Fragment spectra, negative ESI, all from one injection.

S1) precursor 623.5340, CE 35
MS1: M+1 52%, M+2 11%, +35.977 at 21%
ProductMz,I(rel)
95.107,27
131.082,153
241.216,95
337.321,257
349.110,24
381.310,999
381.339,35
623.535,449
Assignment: Likely NAOrn 15:0/17:0, CCCCCCCCCCCCCCC(=O)OC(CCCCCCCC)CCCCCCCC(=O)NC(CCCN)C(=O)O or a close isomer (C37H72N2O5, [M-H]-). Likely class: Carboxylic acids and derivatives. (p = 0.87). Observed at 6.6 min.
Chance of each structure for C37H72N2O5 [M-H]-: Ornithine-containing lipid, CC(C)CCCCCCCCCCCC(=O)OC(CCCCCCCCCCCC(C)C)CC(=O)NC(CCCN)C(=O)O (24%) | NAOrn 15:0/17:0, CCCCCCCCCCCCCCC(=O)OC(CCCCCCCC)CCCCCCCC(=O)NC(CCCN)C(=O)O (16%) | something else (60%)
Annotated peaks: 623.535 precursor | 381.310 C22H41N2O3- | 337.321 C21H41N2O- | 241.216 C15H29O2- | 131.082 C5H11N2O2-

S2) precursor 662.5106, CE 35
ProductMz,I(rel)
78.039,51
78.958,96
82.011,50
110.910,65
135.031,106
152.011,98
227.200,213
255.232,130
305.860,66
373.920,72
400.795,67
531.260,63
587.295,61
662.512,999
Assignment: Ranked ion formulas (unconfirmed): C36H73NO7P- (score 0.57, explains 47%). The first would be C36H74NO7P as [M-H]-. Under C36H73NO7P-: peaks explained: 255.232 C16H31O2-, 227.200 C14H27O2-, 152.011 C3H7NO4P-, 78.958 O3P-. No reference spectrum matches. The spectrum may be mixed. Observed at 6.6 min.

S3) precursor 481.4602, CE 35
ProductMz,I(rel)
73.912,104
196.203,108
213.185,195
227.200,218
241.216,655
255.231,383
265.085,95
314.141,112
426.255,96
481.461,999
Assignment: Likely formula C31H62O3 ([M-H]-, ion C31H61O3-). Likely class: Fatty Acyls. (p = 0.70) The spectrum may be mixed. Observed at 6.7 min.
Annotated peaks: 481.461 precursor | 255.231 C16H31O2- | 241.216 C15H29O2- | 227.200 C14H27O2- | 213.185 C13H25O2-

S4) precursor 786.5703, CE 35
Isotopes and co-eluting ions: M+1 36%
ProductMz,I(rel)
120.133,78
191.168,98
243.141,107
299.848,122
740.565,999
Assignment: Ion formula C43H80NO11-; adduct and structure open. Likely class: Sphingolipids. A better scan would help confirm this. (p = 0.97). Observed at 6.7 min.
Annotated peaks: 740.565 C42H78NO9- (CH2O2 lost)

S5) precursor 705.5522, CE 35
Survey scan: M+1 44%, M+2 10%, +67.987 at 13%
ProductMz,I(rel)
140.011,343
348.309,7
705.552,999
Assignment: A weak lead: PE-Cer 36:0;O3, C38H79N2O7P, [M-H]-. (p = 0.55). Observed at 6.7 min.
Annotated peaks: 705.552 precursor | 140.011 C2H7NO4P-

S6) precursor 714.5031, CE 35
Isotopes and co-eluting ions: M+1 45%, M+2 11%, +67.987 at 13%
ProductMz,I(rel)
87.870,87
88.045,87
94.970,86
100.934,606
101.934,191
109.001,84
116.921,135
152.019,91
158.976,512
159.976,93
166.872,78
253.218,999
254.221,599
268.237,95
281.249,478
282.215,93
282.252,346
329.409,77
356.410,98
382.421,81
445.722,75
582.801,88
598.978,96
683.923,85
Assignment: Likely formula C39H74NO8P ([M-H]-, ion C39H73NO8P-). Much of the strong signal is not assigned to this ion. Observed at 6.8 min.

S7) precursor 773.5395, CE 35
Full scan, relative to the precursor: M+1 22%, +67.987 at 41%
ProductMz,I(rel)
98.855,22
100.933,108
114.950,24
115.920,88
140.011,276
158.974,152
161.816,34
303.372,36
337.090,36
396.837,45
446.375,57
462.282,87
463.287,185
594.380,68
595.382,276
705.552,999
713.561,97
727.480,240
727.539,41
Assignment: A weak lead: PE-Cer 36:0;O3, C38H79N2O7P, [M-H+HCOONa]-. Another ion of the same compound would help confirm this. (p = 0.69). Observed at 6.8 min.
Annotated peaks: 727.480 C38H73NaO9P- (CH6N2 lost) | 594.380 C29H57NO9P- | 462.282 C19H45NO9P- | 446.375 C25H53NO3P-

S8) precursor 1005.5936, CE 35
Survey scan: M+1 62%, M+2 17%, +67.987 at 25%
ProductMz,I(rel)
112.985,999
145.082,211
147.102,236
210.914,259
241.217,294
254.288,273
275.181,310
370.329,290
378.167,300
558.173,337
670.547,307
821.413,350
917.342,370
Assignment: Ion formula probably C49H90NaO19-. Another ion of the same compound would help confirm this. (p = 0.69). Observed at 6.9 min.
Annotated peaks: 821.413 C37H66NaO18- | 275.181 C21H23- | 241.217 C15H29O2- | 147.102 C7H15O3- | 112.985 C2H2NaO4-

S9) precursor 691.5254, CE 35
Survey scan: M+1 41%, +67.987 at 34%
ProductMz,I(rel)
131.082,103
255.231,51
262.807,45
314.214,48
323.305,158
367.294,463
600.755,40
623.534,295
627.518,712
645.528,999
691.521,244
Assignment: Likely inorganic or metal-containing ion. (p = 0.65). Observed at 6.9 min.

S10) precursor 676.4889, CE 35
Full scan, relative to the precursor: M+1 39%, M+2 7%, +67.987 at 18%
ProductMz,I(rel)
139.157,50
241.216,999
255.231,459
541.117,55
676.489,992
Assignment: Likely the lipid PE 31:0 (C36H72NO8P, [M-H]-). (p = 0.72). Observed at 6.9 min.
Annotated peaks: 676.489 precursor | 255.231 C16H31O2- | 241.216 C15H29O2-

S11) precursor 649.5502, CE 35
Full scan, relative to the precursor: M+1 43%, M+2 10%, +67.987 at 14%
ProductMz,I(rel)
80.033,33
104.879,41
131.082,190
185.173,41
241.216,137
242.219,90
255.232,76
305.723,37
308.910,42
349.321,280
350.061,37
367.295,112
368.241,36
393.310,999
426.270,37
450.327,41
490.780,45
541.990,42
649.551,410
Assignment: Tentatively CCCCCCCCC=CC(CCCCCCC(=O)NC(CCCN)C(=O)O)OC(=O)CCCCCCCCCCCCCCC or a related isomer (C39H74N2O5, [M-H]-). Likely class: Carboxylic acids and derivatives. (p = 0.63). Observed at 7.0 min.
Chance of each structure for C39H74N2O5 [M-H]-: CCCCCCCCC=CC(CCCCCCC(=O)NC(CCCN)C(=O)O)OC(=O)CCCCCCCCCCCCCCC (63%) | something else (37%)
Annotated peaks: 649.551 precursor | 393.310 C23H41N2O3- | 367.295 C21H39N2O3- | 349.321 C22H41N2O- | 255.232 C16H31O2- | 241.216 C15H29O2- | 131.082 C5H11N2O2-

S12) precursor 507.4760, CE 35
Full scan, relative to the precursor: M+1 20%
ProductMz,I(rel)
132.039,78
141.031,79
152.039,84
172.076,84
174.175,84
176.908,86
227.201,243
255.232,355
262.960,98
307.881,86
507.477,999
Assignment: Ranked ion formulas (unconfirmed): C33H63O3- (score 0.22, explains 32%). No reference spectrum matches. Observed at 7.0 min.

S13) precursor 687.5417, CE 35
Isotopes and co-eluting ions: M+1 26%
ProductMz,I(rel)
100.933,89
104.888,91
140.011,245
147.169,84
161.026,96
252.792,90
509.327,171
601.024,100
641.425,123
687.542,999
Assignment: A weak lead: PE-Cer 36:1;O2, C38H77N2O6P, [M-H]-. Observed at 7.1 min.

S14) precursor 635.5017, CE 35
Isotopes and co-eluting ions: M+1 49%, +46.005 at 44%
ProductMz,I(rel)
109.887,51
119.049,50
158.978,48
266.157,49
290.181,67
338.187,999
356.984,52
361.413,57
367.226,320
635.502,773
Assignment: Ranked ion formulas (unconfirmed): C37H67N2O6- (score 0.11, explains 71%). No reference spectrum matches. Observed at 7.1 min.

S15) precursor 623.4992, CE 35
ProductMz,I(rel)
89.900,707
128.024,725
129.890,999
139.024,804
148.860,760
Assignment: Likely inorganic or metal-containing ion. (p = 0.65). Observed at 7.1 min.

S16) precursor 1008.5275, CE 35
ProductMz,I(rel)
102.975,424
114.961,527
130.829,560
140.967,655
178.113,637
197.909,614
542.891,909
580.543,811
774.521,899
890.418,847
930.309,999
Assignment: Ion formula probably C53H79NNaO16-. Another ion of the same compound would help confirm this. Much of the strong signal is not assigned to this ion. Observed at 7.5 min.

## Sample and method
Organism or sample type: Homo sapiens
MS platform: Obitrap ID-X Tribrid
This injection: time: 219 days post-mortem; material: tibial bone; decomposition stage: Skeletonised; clinical group: deceased body donor; method: HILIC, negative ESI, metabolomics
Data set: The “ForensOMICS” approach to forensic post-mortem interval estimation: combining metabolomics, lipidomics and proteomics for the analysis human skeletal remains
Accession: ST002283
